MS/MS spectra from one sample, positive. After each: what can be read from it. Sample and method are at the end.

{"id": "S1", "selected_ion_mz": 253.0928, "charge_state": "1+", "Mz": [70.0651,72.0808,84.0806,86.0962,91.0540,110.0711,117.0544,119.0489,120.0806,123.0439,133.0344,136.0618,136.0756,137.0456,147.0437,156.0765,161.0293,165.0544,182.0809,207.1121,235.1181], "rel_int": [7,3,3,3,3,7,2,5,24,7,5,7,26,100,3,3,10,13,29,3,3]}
Assigned ions: 182.0809 C9H12NO3+, 137.0456 C5H5N4O+, 136.0756 C8H10NO+, 123.0439 C7H7O2+, 120.0806 C8H10N+, 70.0651 C4H8N+. Likely Deoxyinosine, O=c1[nH]cnc2c1ncn2C1CC(O)C(CO)O1 (C10H12N4O4, [M+H]+). Confidence 0.74. Observed at 0.4 min.
Ranked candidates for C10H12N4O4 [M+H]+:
  Deoxyinosine, O=c1[nH]cnc2c1ncn2C1CC(O)C(CO)O1 (0.74)
  not listed (0.26)

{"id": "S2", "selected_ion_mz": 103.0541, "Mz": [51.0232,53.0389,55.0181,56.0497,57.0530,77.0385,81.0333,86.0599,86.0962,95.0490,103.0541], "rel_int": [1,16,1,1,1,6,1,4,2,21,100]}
Fragment formulas: 77.0385 C6H5+, 53.0389 C4H5+, 51.0232 C4H3+. Composition C8H7+; not identified further. Observed at 0.5 min.

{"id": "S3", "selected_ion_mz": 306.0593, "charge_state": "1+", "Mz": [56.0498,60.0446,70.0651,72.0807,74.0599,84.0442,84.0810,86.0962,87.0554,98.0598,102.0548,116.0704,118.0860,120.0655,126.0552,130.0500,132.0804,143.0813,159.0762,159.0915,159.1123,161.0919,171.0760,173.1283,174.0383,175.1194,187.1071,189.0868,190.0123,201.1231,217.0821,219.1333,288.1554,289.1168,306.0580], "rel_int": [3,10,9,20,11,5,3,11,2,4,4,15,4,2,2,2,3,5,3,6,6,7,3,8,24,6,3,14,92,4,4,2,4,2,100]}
C10H13KN5O4+; most likely C10H13N5O4 as [M+K]+. No structure assigned. Confidence 0.71. Observed at 0.5 min.
Ranked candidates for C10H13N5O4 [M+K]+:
  2'-Deoxyguanosine, N=c1nc(O)c2ncn(C3CC(O)C(CO)O3)c2[nH]1 (0.12)
  not listed (0.88)

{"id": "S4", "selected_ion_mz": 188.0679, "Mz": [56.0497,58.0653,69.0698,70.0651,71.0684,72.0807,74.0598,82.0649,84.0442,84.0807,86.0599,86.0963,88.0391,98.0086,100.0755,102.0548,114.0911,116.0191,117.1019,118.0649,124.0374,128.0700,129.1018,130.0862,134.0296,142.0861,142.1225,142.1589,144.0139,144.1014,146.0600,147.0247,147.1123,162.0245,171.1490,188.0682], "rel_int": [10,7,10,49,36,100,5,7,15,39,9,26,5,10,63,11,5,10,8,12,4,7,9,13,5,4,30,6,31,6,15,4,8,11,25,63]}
Tentative composition C9H11NNaO2+. This ion alone may not settle the call. Observed at 0.5 min.

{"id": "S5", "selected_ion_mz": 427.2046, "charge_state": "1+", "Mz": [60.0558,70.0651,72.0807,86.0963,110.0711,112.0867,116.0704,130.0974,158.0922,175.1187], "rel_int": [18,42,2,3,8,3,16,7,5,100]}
Low-mass fragments fit 158.0922 C6H12N3O2+, 130.0974 C5H12N3O+, 116.0704 C5H10NO2+, 110.0711 C5H8N3+, 70.0651 C4H8N+. Commonly read as 70.0651 (proline immonium), though other structures fit. Formula: undetermined. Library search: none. Observed at 0.5 min.

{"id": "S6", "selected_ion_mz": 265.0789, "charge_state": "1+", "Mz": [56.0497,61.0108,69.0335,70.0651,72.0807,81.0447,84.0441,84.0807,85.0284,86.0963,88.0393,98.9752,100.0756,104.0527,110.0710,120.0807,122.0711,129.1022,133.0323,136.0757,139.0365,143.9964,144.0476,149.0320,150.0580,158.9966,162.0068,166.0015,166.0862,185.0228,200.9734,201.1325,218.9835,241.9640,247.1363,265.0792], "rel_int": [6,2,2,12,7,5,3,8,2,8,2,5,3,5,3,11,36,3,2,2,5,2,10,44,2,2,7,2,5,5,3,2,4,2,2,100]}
Main product ions: 149.0320 C5H6N2NaO2+, 70.0651 C4H8N+. [M+Na]+ of C10H14N2O5; a weak lead is Thymidine, Cc1cn(C2CC(O)C(CO)O2)c(=O)[nH]c1=O or something close to it. Confidence 0.65. Observed at 0.5 min.
Ranked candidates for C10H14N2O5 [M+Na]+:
  Thymidine, Cc1cn(C2CC(O)C(CO)O2)c(=O)[nH]c1=O (0.31)
  Cc1cn(C2OCC(O)C2CO)c(=O)nc1O (0.07)
  5-Methyl-3-deoxyuridine, Cc1cn(C2OC(CO)CC2O)c(=O)[nH]c1=O (0.03)
  not listed (0.59)

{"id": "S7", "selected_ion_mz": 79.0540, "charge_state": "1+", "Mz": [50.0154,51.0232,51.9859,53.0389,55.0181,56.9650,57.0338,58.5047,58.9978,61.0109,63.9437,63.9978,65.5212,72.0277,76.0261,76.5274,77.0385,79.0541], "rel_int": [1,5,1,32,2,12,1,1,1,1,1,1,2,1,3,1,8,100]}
Precursor loses C2H4 to 51.0232. Composition C6H7+; not identified further. Confidence 1.00. Observed at 0.5 min.
Ranked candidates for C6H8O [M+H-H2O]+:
  2-cyclohexen-1-one, O=C1C=CCCC1 (0.13)
  2,5-Dimethylfuran, Cc1ccc(C)o1 (0.03)
  not listed (0.84)

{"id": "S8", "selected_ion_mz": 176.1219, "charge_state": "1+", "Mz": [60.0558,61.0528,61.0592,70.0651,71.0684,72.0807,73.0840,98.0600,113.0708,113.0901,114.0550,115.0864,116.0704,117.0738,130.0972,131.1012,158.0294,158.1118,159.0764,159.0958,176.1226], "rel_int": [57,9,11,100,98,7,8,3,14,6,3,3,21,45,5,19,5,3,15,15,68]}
Precursor loses NH3 to 159.0958, CH3NO to 131.1012. Composition C6H15N4O2+; not identified further. The selected precursor is its M+1 isotope peak. Observed at 0.5 min.

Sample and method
Species: Mus musculus
MS platform: Q Exactive
Run details: time: 89 days post infection; method: C8 reverse phase, positive mode, Q Exactive ddMS2; treatment: uninfected control; material: small intestine contents
Data set: Mice GIMap Small-Intestine Positive
Repository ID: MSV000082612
